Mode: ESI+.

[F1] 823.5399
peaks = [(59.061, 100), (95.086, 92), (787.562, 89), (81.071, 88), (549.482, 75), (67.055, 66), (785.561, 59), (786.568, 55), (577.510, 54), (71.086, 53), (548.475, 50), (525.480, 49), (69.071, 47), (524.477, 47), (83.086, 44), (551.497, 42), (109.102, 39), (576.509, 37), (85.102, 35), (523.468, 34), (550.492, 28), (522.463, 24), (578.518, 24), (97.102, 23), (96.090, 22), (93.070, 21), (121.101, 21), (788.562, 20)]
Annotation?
Low-mass fragments fit 121.101 C9H13+, 109.102 C8H13+, 97.102 C7H13+, 95.086 C7H11+, 93.070 C7H9+, 85.102 C6H13+, 83.086 C6H11+, 81.071 C6H9+, 71.086 C5H11+, 69.071 C5H9+, 67.055 C5H7+, 59.061 C2H7N2+. RT = 16.2 min

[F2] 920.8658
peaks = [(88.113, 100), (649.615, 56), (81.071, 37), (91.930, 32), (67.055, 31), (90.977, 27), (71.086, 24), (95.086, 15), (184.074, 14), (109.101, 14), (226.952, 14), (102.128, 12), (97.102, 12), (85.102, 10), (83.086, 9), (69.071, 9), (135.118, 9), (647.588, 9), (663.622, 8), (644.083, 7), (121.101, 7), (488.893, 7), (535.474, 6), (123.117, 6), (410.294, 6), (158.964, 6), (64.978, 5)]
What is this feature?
Tentative composition C58H114NO6+. Class: Glycerolipids. Estimated probability 0.80. RT = 17.6 min.
Fragment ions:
  67.055: C5H7+
  69.071: C5H9+
  71.086: C5H11+
  81.071: C6H9+
  83.086: C6H11+
  85.102: C6H13+
  95.086: C7H11+
  97.102: C7H13+
  109.101: C8H13+
  121.101: C9H13+
  123.117: C9H15+
  135.118: C10H15+
  410.294: C23H40NO5+
  535.474: C34H63O4+
  649.615: C42H81O4+

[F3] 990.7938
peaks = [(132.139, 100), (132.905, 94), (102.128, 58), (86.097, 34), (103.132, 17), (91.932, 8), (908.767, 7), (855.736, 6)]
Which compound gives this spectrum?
Low-mass fragments fit 132.139 C7H18NO+, 102.128 C6H16N+, 86.097 C5H12N+. Often a marker: 86.097 (leucine or isoleucine immonium); isomers are possible. RT = 16.8 min

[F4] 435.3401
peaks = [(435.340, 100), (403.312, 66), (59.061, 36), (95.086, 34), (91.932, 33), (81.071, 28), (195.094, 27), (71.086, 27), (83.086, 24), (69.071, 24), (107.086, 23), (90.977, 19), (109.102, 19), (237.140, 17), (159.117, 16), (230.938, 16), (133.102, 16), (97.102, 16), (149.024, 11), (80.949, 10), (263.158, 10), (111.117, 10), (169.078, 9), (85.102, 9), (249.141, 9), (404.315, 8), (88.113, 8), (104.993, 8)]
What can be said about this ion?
Low-mass fragments fit 133.102 C10H13+, 111.117 C8H15+, 109.102 C8H13+, 107.086 C8H11+, 97.102 C7H13+, 95.086 C7H11+, 88.113 C5H14N+, 85.102 C6H13+, 83.086 C6H11+, 81.071 C6H9+, 71.086 C5H11+, 69.071 C5H9+, 59.061 C2H7N2+. RT = 17.4 min

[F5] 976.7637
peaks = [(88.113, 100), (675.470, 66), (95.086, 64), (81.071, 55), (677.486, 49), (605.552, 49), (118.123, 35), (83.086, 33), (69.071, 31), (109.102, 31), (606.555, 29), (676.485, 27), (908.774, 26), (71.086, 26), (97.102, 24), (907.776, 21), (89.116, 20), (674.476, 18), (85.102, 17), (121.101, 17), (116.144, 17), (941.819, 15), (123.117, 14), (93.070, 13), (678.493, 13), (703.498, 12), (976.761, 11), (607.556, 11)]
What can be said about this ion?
Low-mass fragments fit 123.117 C9H15+, 121.101 C9H13+, 118.123 C6H16NO+, 116.144 C7H18N+, 109.102 C8H13+, 97.102 C7H13+, 95.086 C7H11+, 93.070 C7H9+, 88.113 C5H14N+, 85.102 C6H13+, 83.086 C6H11+, 81.071 C6H9+, 71.086 C5H11+, 69.071 C5H9+. RT = 16.7 min

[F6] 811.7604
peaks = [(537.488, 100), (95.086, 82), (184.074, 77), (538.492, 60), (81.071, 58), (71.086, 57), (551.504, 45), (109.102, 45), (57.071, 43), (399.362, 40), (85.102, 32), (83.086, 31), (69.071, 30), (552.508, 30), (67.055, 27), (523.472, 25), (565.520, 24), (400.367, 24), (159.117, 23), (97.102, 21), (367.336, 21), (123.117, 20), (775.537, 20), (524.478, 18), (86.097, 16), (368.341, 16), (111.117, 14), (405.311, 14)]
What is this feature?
Low-mass fragments fit 123.117 C9H15+, 111.117 C8H15+, 109.102 C8H13+, 97.102 C7H13+, 95.086 C7H11+, 86.097 C5H12N+, 85.102 C6H13+, 83.086 C6H11+, 81.071 C6H9+, 71.086 C5H11+, 69.071 C5H9+, 67.055 C5H7+, 57.071 C4H9+. RT = 16.6 min

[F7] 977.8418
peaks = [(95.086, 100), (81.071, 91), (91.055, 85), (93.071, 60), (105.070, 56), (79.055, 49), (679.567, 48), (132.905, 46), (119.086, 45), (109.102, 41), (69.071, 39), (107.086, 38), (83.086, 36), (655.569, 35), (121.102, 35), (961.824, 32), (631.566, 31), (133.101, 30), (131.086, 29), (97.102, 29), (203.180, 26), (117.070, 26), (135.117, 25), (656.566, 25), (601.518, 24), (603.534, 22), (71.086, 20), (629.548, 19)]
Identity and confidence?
Ion formula C63H110NO6+; adduct and structure open. What was isolated is the M+1 isotope of that ion. Estimated probability 0.95. RT = 16.6 min

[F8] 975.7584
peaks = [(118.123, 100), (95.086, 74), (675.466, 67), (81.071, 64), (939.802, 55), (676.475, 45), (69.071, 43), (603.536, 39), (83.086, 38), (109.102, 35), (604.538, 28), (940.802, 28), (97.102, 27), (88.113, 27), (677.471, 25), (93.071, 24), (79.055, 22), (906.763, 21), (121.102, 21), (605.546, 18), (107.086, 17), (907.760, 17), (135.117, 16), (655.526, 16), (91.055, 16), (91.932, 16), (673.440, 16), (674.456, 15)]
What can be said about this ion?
Low-mass fragments fit 135.117 C10H15+, 121.102 C9H13+, 118.123 C6H16NO+, 109.102 C8H13+, 107.086 C8H11+, 97.102 C7H13+, 95.086 C7H11+, 93.071 C7H9+, 91.055 C7H7+, 88.113 C5H14N+, 83.086 C6H11+, 81.071 C6H9+, 79.055 C6H7+, 69.071 C5H9+. Often a marker: 91.055 (benzyl or tropylium); isomers are possible. RT = 16.5 min

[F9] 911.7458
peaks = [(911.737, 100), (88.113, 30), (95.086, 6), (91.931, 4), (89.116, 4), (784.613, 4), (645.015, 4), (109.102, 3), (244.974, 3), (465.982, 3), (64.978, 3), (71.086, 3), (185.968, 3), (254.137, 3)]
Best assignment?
Low-mass fragments fit 109.102 C8H13+, 95.086 C7H11+, 88.113 C5H14N+, 71.086 C5H11+. RT = 16.9 min

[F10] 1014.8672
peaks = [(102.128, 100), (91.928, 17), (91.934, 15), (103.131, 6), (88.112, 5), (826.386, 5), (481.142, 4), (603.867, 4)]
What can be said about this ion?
Tentative composition C61H117NNaO8+. This ion alone may not settle the call. Estimated probability 0.62. RT = 16.8 min.
Fragment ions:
  88.112: C5H14N+
  102.128: C6H16N+

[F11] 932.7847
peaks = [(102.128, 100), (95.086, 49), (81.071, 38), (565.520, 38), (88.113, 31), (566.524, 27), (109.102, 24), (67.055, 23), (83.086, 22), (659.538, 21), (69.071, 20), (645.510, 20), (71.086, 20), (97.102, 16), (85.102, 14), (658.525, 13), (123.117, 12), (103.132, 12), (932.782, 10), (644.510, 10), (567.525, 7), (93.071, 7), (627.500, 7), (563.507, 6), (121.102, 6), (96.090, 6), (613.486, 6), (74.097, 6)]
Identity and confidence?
Low-mass fragments fit 123.117 C9H15+, 121.102 C9H13+, 109.102 C8H13+, 102.128 C6H16N+, 97.102 C7H13+, 95.086 C7H11+, 93.071 C7H9+, 88.113 C5H14N+, 85.102 C6H13+, 83.086 C6H11+, 81.071 C6H9+, 74.097 C4H12N+, 71.086 C5H11+, 69.071 C5H9+, 67.055 C5H7+. RT = 16.3 min

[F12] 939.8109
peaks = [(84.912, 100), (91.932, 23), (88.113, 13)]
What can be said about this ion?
Tentative composition C59H107N2O6+. This ion alone may not settle the call. Much of the strong signal is not assigned to this ion. RT = 16.2 min

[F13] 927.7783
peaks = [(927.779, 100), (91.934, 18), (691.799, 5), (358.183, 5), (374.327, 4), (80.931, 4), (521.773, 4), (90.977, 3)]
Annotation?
Tentative composition C57H108KO6+. This ion alone may not settle the call. RT = 17.4 min

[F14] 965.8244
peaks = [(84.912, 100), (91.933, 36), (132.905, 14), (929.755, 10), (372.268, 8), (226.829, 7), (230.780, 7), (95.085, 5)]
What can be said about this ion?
Tentative composition C61H109N2O6+. This ion alone may not settle the call. Much of the strong signal is not assigned to this ion. RT = 16.4 min

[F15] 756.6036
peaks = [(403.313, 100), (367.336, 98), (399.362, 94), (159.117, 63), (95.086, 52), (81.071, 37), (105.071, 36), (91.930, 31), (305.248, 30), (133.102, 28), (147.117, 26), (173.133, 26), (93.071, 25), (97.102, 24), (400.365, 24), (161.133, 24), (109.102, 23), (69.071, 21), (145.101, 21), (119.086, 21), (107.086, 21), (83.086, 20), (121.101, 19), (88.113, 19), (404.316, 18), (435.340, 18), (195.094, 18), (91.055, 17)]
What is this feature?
Low-mass fragments fit 173.133 C13H17+, 159.117 C12H15+, 147.117 C11H15+, 133.102 C10H13+, 121.101 C9H13+, 119.086 C9H11+, 109.102 C8H13+, 107.086 C8H11+, 105.071 C8H9+, 97.102 C7H13+, 95.086 C7H11+, 93.071 C7H9+, 91.055 C7H7+, 88.113 C5H14N+, 83.086 C6H11+, 81.071 C6H9+, 69.071 C5H9+. Often a marker: 91.055 (benzyl or tropylium); isomers are possible. Formula candidates: C43H82NO9+ 0.11. RT = 16.5 min

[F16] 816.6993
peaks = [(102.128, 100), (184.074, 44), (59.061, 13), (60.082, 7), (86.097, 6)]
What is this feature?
Low-mass fragments fit 102.128 C6H16N+, 86.097 C5H12N+, 60.082 C3H10N+, 59.061 C2H7N2+. RT = 16.2 min

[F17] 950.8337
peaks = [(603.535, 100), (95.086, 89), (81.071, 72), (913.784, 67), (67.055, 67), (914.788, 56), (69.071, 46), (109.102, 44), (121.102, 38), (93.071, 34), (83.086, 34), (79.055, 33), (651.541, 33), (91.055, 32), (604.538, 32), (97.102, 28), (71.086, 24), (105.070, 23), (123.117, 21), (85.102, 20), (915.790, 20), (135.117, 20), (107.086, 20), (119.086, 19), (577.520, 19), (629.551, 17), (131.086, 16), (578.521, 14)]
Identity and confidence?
Low-mass fragments fit 135.117 C10H15+, 131.086 C10H11+, 123.117 C9H15+, 121.102 C9H13+, 119.086 C9H11+, 109.102 C8H13+, 107.086 C8H11+, 105.070 C8H9+, 97.102 C7H13+, 95.086 C7H11+, 93.071 C7H9+, 91.055 C7H7+, 85.102 C6H13+, 83.086 C6H11+, 81.071 C6H9+, 79.055 C6H7+, 71.086 C5H11+, 69.071 C5H9+, 67.055 C5H7+. Often a marker: 91.055 (benzyl or tropylium); isomers are possible. RT = 16.5 min

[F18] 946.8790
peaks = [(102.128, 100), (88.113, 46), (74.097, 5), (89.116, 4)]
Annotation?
Tentative composition C60H116NO6+. Estimated probability 0.83. RT = 16.7 min

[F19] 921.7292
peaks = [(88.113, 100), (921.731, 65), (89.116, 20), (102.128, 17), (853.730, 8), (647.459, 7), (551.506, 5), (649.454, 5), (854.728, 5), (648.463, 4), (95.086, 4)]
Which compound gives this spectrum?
Low-mass fragments fit 102.128 C6H16N+, 88.113 C5H14N+. RT = 16.6 min

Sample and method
Sample origin: Homo sapiens
Acquired on: Q-Exactive
Preparation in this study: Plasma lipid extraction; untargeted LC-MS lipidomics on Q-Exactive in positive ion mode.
Clinical group: normal control
Method: positive mode LC-MS, Q-Exactive
Material: plasma
Dataset: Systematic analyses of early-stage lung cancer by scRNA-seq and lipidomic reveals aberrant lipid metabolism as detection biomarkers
